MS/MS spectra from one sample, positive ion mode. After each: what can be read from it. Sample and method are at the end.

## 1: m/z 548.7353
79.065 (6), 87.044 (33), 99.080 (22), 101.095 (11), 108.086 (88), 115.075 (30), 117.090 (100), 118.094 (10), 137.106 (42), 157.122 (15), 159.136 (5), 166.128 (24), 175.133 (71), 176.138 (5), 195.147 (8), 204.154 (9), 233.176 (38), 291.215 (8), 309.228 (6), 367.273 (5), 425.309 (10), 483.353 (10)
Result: Fragments with one fitting formula: 157.122 C9H17O2+, 117.090 C6H13O2+, 115.075 C6H11O2+, 99.080 C6H11O+. RT = 8.7 min

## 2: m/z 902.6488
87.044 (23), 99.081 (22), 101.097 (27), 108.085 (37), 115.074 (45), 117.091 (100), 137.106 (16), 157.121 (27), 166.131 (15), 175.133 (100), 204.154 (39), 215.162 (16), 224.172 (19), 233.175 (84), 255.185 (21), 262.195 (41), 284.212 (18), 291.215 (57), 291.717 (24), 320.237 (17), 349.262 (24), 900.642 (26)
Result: Fragments with one fitting formula: 117.091 C6H13O2+, 99.081 C6H11O+, 87.044 C4H7O2+. RT = 8.9 min

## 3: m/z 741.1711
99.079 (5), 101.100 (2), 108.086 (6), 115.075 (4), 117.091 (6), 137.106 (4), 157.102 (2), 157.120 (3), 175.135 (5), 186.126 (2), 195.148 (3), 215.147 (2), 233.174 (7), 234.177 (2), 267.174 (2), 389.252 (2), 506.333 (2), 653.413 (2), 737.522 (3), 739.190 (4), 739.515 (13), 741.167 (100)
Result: Fragments with one fitting formula: 117.091 C6H13O2+, 115.075 C6H11O2+. RT = 9.3 min

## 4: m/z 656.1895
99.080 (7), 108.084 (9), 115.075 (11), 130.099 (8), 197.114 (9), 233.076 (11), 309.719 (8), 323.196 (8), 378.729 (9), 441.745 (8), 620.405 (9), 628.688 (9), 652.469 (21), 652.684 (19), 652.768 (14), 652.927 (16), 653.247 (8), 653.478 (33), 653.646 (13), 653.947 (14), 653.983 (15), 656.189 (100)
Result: Fragments with one fitting formula: 115.075 C6H11O2+, 99.080 C6H11O+. RT = 10.2 min
